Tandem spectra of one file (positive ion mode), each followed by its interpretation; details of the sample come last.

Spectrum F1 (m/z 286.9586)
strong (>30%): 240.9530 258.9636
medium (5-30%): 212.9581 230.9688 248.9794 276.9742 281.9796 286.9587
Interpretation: Reads as inorganic or metal-containing ion. RT = 0.6 min

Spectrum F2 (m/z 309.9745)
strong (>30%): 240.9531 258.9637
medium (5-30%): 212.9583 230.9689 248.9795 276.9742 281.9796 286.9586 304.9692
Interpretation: Reads as inorganic or metal-containing ion. RT = 0.6 min

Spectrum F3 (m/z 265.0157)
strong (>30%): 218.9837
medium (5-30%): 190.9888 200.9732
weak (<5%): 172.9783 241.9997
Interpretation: Reads as metal adduct ion. RT = 0.6 min

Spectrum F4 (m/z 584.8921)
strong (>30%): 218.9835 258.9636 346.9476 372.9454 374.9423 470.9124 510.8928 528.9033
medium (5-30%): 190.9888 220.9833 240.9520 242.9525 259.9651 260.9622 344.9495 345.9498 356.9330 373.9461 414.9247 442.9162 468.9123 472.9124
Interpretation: Reads as inorganic or metal-containing ion. RT = 0.6 min

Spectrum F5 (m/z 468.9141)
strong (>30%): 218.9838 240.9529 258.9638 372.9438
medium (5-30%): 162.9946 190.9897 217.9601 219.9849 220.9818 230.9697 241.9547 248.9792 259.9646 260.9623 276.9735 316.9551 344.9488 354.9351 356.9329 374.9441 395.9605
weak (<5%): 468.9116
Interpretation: Reads as inorganic or metal-containing ion. RT = 0.6 min

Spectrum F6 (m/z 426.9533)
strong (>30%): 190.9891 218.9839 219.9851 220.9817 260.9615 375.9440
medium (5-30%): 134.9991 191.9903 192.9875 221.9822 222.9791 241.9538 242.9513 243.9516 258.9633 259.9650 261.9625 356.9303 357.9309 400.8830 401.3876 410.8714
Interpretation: Reads as inorganic or metal-containing ion. RT = 0.6 min

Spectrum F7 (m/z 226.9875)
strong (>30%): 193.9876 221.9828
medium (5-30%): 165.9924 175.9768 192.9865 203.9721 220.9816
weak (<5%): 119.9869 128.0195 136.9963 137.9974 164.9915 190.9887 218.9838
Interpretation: Reads as inorganic or metal-containing ion. RT = 0.6 min

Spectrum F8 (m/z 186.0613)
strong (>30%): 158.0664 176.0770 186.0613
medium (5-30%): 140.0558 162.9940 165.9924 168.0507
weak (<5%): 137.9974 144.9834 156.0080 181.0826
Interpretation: Neutral losses: H2O to 168.0507, CO to 158.0664, CH2O2 to 140.0558. RT = 0.6 min

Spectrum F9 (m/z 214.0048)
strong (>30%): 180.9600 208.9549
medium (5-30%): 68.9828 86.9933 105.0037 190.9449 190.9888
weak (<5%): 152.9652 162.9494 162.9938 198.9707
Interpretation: Reads as inorganic or metal-containing ion. RT = 0.6 min

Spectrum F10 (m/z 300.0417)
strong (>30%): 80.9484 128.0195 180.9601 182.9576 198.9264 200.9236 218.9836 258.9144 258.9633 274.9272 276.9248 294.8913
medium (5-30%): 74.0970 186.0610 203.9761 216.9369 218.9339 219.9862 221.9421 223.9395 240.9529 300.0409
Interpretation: Reads as inorganic or metal-containing ion. RT = 0.6 min

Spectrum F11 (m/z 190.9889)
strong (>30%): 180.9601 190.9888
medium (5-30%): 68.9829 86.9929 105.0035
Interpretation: Reads as inorganic or metal-containing ion. RT = 0.6 min

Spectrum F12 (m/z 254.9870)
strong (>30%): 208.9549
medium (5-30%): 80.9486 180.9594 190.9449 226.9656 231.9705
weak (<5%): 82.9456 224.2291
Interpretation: Reads as inorganic or metal-containing ion. RT = 0.6 min

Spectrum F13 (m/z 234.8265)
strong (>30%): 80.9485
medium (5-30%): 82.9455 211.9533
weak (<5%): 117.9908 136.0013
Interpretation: Reads as inorganic or metal-containing ion. RT = 0.6 min

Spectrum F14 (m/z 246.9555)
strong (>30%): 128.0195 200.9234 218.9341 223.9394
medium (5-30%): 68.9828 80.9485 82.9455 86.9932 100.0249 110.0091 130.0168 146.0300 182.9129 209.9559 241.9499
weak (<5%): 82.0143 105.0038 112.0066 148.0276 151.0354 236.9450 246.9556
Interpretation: Reads as inorganic or metal-containing ion. RT = 0.6 min

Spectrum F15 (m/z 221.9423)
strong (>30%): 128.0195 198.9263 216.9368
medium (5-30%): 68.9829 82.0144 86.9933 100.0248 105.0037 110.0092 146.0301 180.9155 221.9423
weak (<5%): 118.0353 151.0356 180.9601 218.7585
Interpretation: Reads as metal adduct ion. RT = 0.7 min

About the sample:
Source given for the study: environmental samples
MS platform: Q Exactive HF
Preparation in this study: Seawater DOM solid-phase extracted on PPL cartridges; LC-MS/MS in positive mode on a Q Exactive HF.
Sample: method: LC-MS/MS positive mode, Q Exactive HF; extract: PPL solid-phase extraction; setting: incubation experiment E2; material: seawater dissolved organic matter
Study: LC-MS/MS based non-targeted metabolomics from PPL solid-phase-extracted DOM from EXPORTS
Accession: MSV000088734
